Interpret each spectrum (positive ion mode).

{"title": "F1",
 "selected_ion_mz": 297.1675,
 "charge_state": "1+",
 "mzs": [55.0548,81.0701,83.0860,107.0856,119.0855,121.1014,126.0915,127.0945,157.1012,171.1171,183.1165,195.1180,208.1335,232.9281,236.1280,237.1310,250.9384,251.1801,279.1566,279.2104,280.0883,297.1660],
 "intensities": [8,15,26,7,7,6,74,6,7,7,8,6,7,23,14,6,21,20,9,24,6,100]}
Mass differences fit H2O to 279.1566. By mass alone: 171.1171 C13H15+, 157.1012 C12H13+, 126.0915 C7H12NO+, 121.1014 C9H13+, 119.0855 C9H11+, 107.0856 C8H11+, 83.0860 C6H11+, 81.0701 C6H9+, 55.0548 C4H7+. Formula: undetermined. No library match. Retention 200 s.

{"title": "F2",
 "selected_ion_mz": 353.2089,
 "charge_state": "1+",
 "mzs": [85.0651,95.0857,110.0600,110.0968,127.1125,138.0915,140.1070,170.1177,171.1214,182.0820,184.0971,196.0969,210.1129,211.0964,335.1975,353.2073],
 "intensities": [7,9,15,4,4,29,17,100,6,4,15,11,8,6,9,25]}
By mass alone: 170.1177 C9H16NO2+, 140.1070 C8H14NO+, 138.0915 C8H12NO+, 110.0600 C6H8NO+, 95.0857 C7H11+, 85.0651 C5H9O+. Formula: undetermined. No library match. Retention 201 s.

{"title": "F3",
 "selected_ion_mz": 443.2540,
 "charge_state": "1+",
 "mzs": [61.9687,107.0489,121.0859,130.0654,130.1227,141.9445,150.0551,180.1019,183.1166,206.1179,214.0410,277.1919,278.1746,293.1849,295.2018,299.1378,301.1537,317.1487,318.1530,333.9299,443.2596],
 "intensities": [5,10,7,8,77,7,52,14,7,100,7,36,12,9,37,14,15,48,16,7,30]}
Ion formula probably C25H35N2O5+. A better scan would help confirm this. Retention 201 s.
Peak assignments: 107.0489: C7H7O+; 121.0859: C5H13O3+; 130.0654: C9H8N+; 130.1227: C7H16NO+; 150.0551: C8H8NO2+; 180.1019: C10H14NO2+; 183.1166: C14H15+; 206.1179: C12H16NO2+; 277.1919: C16H25N2O2+ (loss of C9H10O3); 278.1746: C16H24NO3+ (loss of C9H11NO2); 295.2018: C16H27N2O3+ (loss of C9H8O2); 301.1537: C17H21N2O3+ (loss of C8H14O2); 317.1487: C17H21N2O4+ (loss of C8H14O); 443.2596: C25H35N2O5+ (precursor)

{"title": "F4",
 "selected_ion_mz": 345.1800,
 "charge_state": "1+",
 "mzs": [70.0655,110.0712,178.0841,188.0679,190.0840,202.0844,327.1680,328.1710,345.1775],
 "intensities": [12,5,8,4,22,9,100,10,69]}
By mass alone: 110.0712 C5H8N3+, 70.0655 C4H8N+. Formula: undetermined. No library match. Retention 202 s.

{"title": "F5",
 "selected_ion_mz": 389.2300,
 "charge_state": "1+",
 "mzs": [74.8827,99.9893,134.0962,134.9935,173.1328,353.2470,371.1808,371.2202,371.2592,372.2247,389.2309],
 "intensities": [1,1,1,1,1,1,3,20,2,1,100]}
[M+Na]+ of C21H34O5; best candidate, uncertain: Arbaprostil, CCCCCC(C)(O)C=CC1C(O)CC(=O)C1CC=CCCCC(=O)O. Likely class: Fatty Acyls. Retention 202 s.
Chance of each structure for C21H34O5 [M+Na]+: 59% Arbaprostil, CCCCCC(C)(O)C=CC1C(O)CC(=O)C1CC=CCCCC(=O)O; 8% CCCCC(C)C(O)C=CC1C(O)CC(=O)C1CC=CCCCC(=O)O; 7% 15(R)-15-methyl Prostaglandin D2, CCCCCC(C)(O)C=CC1C(=O)CC(O)C1CC=CCCCC(=O)O; 26% something else
Peak assignments: 173.1328: C13H17+; 371.2202: C21H32NaO4+ (loss of H2O); 389.2309: C21H34NaO5+ (precursor)

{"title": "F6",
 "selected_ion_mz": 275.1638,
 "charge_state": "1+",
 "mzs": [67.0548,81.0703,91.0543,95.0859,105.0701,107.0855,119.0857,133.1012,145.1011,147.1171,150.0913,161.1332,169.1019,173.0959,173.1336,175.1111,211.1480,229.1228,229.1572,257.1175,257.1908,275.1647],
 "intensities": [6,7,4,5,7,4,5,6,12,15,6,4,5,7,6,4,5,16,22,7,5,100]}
The ion is C17H23O3+. Retention 203 s.
Chance of each structure for C17H22O3 [M+H]+: 7% CC1(C(=O)O)CCCC2(C)C3=CC(=O)CCC3=CCC12; 5% CC12CCCC3(OC1=O)C2CC=C1CC(=O)CCC13C; 88% something else
Peak assignments: 67.0548: C5H7+; 81.0703: C6H9+ (loss of C11H14O3); 91.0543: C7H7+ (loss of C10H16O3); 95.0859: C7H11+ (loss of C10H12O3); 105.0701: C8H9+ (loss of C9H14O3); 107.0855: C8H11+ (loss of C9H12O3); 119.0857: C9H11+ (loss of C8H12O3); 133.1012: C10H13+ (loss of C7H10O3); 145.1011: C11H13+ (loss of C6H10O3); 147.1171: C11H15+ (loss of C6H8O3); 161.1332: C12H17+ (loss of C5H6O3); 169.1019: C13H13+ (loss of C4H10O3); 173.0959: C12H13O+ (loss of C5H10O2); 173.1336: C13H17+ (loss of C4H6O3); 175.1111: C12H15O+ (loss of C5H8O2); 211.1480: C16H19+ (loss of CH2O2 + H2O); 229.1228: C15H17O2+ (loss of C2H6O); 275.1647: C17H23O3+ (precursor)

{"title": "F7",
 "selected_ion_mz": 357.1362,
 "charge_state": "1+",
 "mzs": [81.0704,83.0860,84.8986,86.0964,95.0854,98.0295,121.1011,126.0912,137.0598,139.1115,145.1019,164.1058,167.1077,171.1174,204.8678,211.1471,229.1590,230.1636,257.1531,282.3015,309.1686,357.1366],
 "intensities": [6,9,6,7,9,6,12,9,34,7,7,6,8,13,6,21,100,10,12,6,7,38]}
Ion formula probably C17H25O6S+. A better scan would help confirm this. Retention 205 s.
Peak assignments: 81.0704: C6H9+; 83.0860: C6H11+; 95.0854: C7H11+; 121.1011: C9H13+; 137.0598: C8H9O2+; 139.1115: C9H15O+; 145.1019: C11H13+; 167.1077: C10H15O2+ (loss of C7H10O4S); 171.1174: C13H15+ (loss of C4H10O6S); 229.1590: C16H21O+ (loss of CH4O5S); 257.1531: C17H21O2+ (loss of H4O4S); 309.1686: C17H25O5+ (loss of OS); 357.1366: C17H25O6S+ (precursor)

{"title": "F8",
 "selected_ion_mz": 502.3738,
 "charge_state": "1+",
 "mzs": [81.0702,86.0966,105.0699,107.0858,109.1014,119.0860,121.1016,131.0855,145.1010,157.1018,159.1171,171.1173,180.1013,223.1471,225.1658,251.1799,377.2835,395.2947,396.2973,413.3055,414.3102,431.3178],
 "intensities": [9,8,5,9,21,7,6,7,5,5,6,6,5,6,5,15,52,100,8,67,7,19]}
Likely formula C27H48O7 ([M+NH4]+, ion C27H52NO7+). Much of the strong signal is not assigned to this ion. Retention 205 s.

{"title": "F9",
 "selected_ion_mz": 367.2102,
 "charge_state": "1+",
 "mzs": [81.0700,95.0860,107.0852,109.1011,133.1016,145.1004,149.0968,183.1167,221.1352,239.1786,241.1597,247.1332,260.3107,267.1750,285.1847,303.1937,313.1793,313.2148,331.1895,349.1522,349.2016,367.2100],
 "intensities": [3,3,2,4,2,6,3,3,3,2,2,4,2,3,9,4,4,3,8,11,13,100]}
Ion formula probably C20H31O6+. This spectrum alone may not be enough to confirm it. Retention 205 s.
Peak assignments: 81.0700: C6H9+; 95.0860: C7H11+; 107.0852: C8H11+; 109.1011: C8H13+; 133.1016: C10H13+; 145.1004: C11H13+; 149.0968: C10H13O+; 183.1167: C14H15+ (loss of C6H16O6); 241.1597: C17H21O+ (loss of C3H10O5); 247.1332: C15H19O3+ (loss of C5H12O3); 267.1750: C19H23O+ (loss of CH8O5); 285.1847: C19H25O2+ (loss of CH6O4); 313.1793: C20H25O3+ (loss of 3 H2O); 331.1895: C20H27O4+ (loss of 2 H2O); 349.2016: C20H29O5+ (loss of H2O); 367.2100: C20H31O6+ (precursor)

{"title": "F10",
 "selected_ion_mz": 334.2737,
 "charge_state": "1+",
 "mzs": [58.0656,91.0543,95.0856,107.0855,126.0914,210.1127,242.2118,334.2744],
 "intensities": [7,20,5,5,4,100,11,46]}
Likely formula C21H36NO2 ([M]+, ion C21H36NO2+). Much of the strong signal is not assigned to this ion. Retention 206 s.

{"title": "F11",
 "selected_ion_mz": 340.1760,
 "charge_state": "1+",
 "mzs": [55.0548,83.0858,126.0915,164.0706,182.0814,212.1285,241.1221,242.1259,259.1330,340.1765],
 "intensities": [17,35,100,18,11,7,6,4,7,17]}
Ion formula probably C17H26NO6+. A better scan would help confirm this. Retention 208 s.
Peak assignments: 55.0548: C4H7+; 83.0858: C6H11+; 126.0915: C7H12NO+; 164.0706: C9H10NO2+ (loss of C8H16O4); 182.0814: C9H12NO3+ (loss of C8H14O3); 212.1285: C11H18NO3+ (loss of C6H8O3); 241.1221: C16H17O2+ (loss of CH9NO4); 259.1330: C16H19O3+ (loss of CH7NO3); 340.1765: C17H26NO6+ (precursor)

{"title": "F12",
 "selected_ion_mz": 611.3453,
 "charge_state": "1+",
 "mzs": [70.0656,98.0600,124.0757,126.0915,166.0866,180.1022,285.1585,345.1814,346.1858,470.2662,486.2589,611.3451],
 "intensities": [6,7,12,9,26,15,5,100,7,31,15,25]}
Likely formula C33H46N4O7 ([M+H]+, ion C33H47N4O7+). Retention 208 s.
Chance of each structure for C33H46N4O7 [M+H]+: 9% CCC1C(C=C2NC(Cc3[nH]c(CC4NC(=O)C(C(C)O)=C4C)c(C)c3CCC(=O)O)=C(CCC(=O)O)C2C)NC(=O)C1C; 7% CCC1C(CC2=NC(Cc3[nH]c(CC4NC(=O)C(CCO)=C4C)c(C)c3CCC(=O)O)C(CCC(=O)O)=C2C)NC(=O)C1C (in silico); 4% CCC1=C(C)C(Cc2[nH]c(Cc3[nH]c(CC4NC(=O)C(C)C4CCO)c(C)c3CCC(=O)O)c(CCC(=O)O)c2C)NC1=O (in silico); 80% something else
Peak assignments: 70.0656: C4H8N+; 98.0600: C5H8NO+; 124.0757: C7H10NO+; 126.0915: C7H12NO+; 166.0866: C9H12NO2+; 180.1022: C10H14NO2+; 345.1814: C19H25N2O4+; 470.2662: C26H36N3O5+ (loss of C7H11NO2); 486.2589: C26H36N3O6+ (loss of C7H11NO); 611.3451: C33H47N4O7+ (precursor)

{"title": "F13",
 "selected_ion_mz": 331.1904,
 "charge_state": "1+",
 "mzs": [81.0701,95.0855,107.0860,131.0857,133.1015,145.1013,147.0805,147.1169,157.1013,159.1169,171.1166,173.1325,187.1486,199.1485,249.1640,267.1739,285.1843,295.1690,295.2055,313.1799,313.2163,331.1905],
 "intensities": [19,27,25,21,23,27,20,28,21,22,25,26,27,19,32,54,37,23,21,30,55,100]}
The ion is C20H27O4+. Retention 209 s.
Peak assignments: 81.0701: C6H9+; 95.0855: C7H11+; 107.0860: C8H11+; 131.0857: C10H11+; 133.1015: C10H13+ (loss of C10H14O4); 145.1013: C11H13+ (loss of C9H14O4); 147.0805: C10H11O+ (loss of C10H16O3); 147.1169: C11H15+ (loss of C9H12O4); 157.1013: C12H13+ (loss of C8H14O4); 159.1169: C12H15+ (loss of C8H12O4); 171.1166: C13H15+ (loss of C7H12O4); 173.1325: C13H17+ (loss of C7H10O4); 187.1486: C14H19+ (loss of C6H8O4); 199.1485: C15H19+ (loss of C5H8O4); 249.1640: C19H21+ (loss of CH6O4); 267.1739: C19H23O+ (loss of CH2O2 + H2O); 285.1843: C19H25O2+ (loss of CH2O2); 295.1690: C20H23O2+ (loss of 2 H2O); 313.1799: C20H25O3+ (loss of H2O); 331.1905: C20H27O4+ (precursor)

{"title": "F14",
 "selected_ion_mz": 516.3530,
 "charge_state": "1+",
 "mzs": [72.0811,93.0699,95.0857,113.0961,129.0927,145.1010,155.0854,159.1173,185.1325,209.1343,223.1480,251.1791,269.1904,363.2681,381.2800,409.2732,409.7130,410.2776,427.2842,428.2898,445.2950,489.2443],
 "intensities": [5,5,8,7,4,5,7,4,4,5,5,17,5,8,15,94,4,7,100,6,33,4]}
Likely formula C27H46O8 ([M+NH4]+, ion C27H50NO8+). Likely class: Steroids and steroid derivatives. Retention 209 s.
Peak assignments: 93.0699: C7H9+; 95.0857: C7H11+; 113.0961: C7H13O+; 145.1010: C11H13+; 155.0854: C12H11+; 159.1173: C12H15+; 185.1325: C14H17+; 223.1480: C17H19+; 251.1791: C19H23+; 269.1904: C19H25O+; 381.2800: C26H37O2+ (loss of CH13NO6); 427.2842: C27H39O4+ (loss of H11NO4); 445.2950: C27H41O5+ (loss of H9NO3)

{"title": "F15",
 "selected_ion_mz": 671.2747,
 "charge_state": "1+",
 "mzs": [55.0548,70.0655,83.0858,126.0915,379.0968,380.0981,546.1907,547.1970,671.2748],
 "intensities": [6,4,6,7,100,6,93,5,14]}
By mass alone: 126.0915 C7H12NO+, 83.0858 C6H11+, 55.0548 C4H7+. Formula: undetermined. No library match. Retention 210 s.

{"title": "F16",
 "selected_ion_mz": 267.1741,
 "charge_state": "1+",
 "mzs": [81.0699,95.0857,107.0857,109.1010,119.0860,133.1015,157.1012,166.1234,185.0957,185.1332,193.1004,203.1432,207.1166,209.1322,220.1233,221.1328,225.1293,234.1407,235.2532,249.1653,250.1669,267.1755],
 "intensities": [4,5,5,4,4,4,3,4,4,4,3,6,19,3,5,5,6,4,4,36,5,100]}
The ion is C19H23O+. Retention 210 s.
Peak assignments: 81.0699: C6H9+ (loss of C13H14O); 95.0857: C7H11+ (loss of C12H12O); 107.0857: C8H11+ (loss of C11H12O); 109.1010: C8H13+ (loss of C11H10O); 119.0860: C9H11+ (loss of C10H12O); 133.1015: C10H13+ (loss of C9H10O); 157.1012: C12H13+ (loss of C7H10O); 185.0957: C13H13O+ (loss of C6H10); 185.1332: C14H17+ (loss of C5H6O); 203.1432: C14H19O+ (loss of C5H4); 207.1166: C16H15+ (loss of C3H8O); 209.1322: C16H17+ (loss of C3H6O); 221.1328: C17H17+ (loss of C2H6O); 234.1407: C18H18+•; 267.1755: C19H23O+ (precursor)

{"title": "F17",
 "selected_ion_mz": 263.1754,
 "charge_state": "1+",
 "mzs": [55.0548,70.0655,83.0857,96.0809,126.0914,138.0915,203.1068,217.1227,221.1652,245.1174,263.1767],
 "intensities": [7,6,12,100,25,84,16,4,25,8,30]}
Ion formula probably C15H23N2O2+. Retention 210 s.
Peak assignments: 55.0548: C4H7+; 70.0655: C4H8N+ (loss of C11H15NO2); 83.0857: C6H11+ (loss of C9H12N2O2); 96.0809: C6H10N+ (loss of C9H13NO2); 126.0914: C7H12NO+ (loss of C8H11NO); 138.0915: C8H12NO+ (loss of C7H11NO); 203.1068: C13H15O2+ (loss of C2H8N2); 217.1227: C14H17O2+ (loss of CH6N2); 221.1652: C13H21N2O+ (loss of C2H2O); 263.1767: C15H23N2O2+ (precursor)

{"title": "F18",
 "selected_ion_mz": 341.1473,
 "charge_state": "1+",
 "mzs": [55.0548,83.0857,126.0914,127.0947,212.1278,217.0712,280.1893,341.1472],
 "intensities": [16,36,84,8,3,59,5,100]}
Ion formula probably C17H22N2NaO4+. A better scan would help confirm this. Retention 211 s.
Peak assignments: 55.0548: C4H7+; 83.0857: C6H11+; 126.0914: C7H12NO+; 212.1278: C11H18NO3+ (loss of C6H4NNaO); 217.0712: C10H12NNaO3+•; 341.1472: C17H22N2NaO4+ (precursor)

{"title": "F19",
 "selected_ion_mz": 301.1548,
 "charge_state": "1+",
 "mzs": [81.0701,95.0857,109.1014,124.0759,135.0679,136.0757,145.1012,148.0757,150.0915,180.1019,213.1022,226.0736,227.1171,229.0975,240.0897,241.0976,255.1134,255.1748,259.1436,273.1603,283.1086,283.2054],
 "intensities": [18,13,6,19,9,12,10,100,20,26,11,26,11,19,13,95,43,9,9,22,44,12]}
Ion formula probably C17H21N2O3+. Retention 212 s.
Peak assignments: 81.0701: C6H9+; 95.0857: C7H11+; 109.1014: C8H13+ (loss of C9H8N2O3); 124.0759: C7H10NO+ (loss of C10H11NO2); 136.0757: C8H10NO+ (loss of C9H11NO2); 145.1012: C11H13+ (loss of C6H8N2O3); 148.0757: C9H10NO+ (loss of C8H11NO2); 150.0915: C9H12NO+ (loss of C8H9NO2); 180.1019: C10H14NO2+ (loss of C7H7NO); 213.1022: C13H13N2O+ (loss of C4H8O2); 226.0736: C13H10N2O2+•; 227.1171: C14H15N2O+ (loss of C3H6O2); 229.0975: C13H13N2O2+ (loss of C4H8O); 240.0897: C14H12N2O2+•; 241.0976: C14H13N2O2+ (loss of C3H8O); 255.1134: C15H15N2O2+ (loss of C2H6O); 259.1436: C15H19N2O2+ (loss of C2H2O); 273.1603: C16H21N2O2+ (loss of CO)

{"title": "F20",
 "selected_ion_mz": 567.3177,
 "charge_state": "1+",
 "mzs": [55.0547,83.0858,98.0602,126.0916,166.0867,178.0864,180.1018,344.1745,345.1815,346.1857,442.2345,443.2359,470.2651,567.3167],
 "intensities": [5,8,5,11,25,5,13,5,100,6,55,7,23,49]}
By mass alone: 126.0916 C7H12NO+, 98.0602 C5H8NO+, 83.0858 C6H11+, 55.0547 C4H7+. Tentative formulas, best first: C31H43N4O6+ 0.11. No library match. Retention 213 s.

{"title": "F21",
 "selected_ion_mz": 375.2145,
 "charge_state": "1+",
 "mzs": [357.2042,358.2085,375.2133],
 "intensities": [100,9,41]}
Tentatively Prostaglandin E2, CCCCCC(O)C=CC1C(O)CC(=O)C1CC=CCCCC(=O)O or a related isomer (C20H32O5, [M+Na]+). Retention 213 s.
Chance of each structure for C20H32O5 [M+Na]+: 34% Prostaglandin E2, CCCCCC(O)C=CC1C(O)CC(=O)C1CC=CCCCC(=O)O; 27% PGI2, CCCCCC(O)C=CC1C(O)CC2OC(=CCCCC(=O)O)CC21; 8% Prostaglandin H2, CCCCCC(O)C=CC1C2CC(OO2)C1CC=CCCCC(=O)O; 31% something else
Peak assignments: 357.2042: C20H30NaO4+ (loss of H2O); 375.2133: C20H32NaO5+ (precursor)

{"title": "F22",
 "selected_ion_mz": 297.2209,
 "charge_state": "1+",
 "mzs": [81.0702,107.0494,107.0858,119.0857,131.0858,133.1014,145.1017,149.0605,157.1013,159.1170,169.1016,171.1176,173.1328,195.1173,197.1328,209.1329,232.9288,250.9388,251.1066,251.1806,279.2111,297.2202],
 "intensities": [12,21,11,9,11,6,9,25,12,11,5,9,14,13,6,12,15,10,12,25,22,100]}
Ion formula probably C21H29O+. Retention 214 s.
Chance of each structure for C21H28O [M+H]+: 8% CC(=O)C1CCC2C3C=CC4=CC=CCC4(C)C3CCC12C; 8% C=C1CC2(CC)C(=C)CCC2C2CCC3=CC(=O)CCC3C12; 7% CC(=O)C1=CCC2C3=CC=C4CCCCC4(C)C3CCC12C; 77% something else
Peak assignments: 81.0702: C6H9+; 107.0494: C7H7O+ (loss of C14H22); 107.0858: C8H11+ (loss of C13H18O); 119.0857: C9H11+ (loss of C12H18O); 131.0858: C10H11+ (loss of C11H18O); 133.1014: C10H13+ (loss of C11H16O); 145.1017: C11H13+ (loss of C10H16O); 157.1013: C12H13+ (loss of C9H16O); 159.1170: C12H15+ (loss of C9H14O); 169.1016: C13H13+ (loss of C8H16O); 171.1176: C13H15+ (loss of C8H14O); 173.1328: C13H17+ (loss of C8H12O); 195.1173: C15H15+ (loss of C6H14O); 197.1328: C15H17+ (loss of C6H12O); 209.1329: C16H17+ (loss of C5H12O); 251.1806: C19H23+ (loss of C2H6O); 279.2111: C21H27+ (loss of H2O); 297.2202: C21H29O+ (precursor)

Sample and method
Organism or sample type: Rattus norvegicus
Acquired on: Q Exactive
Preparation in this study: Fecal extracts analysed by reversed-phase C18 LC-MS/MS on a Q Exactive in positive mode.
Sample metadata: material: feces; setting: chronic disruption of rhythms; treatment: prebiotic diet
Study: ONR Primary - Rat - fecal
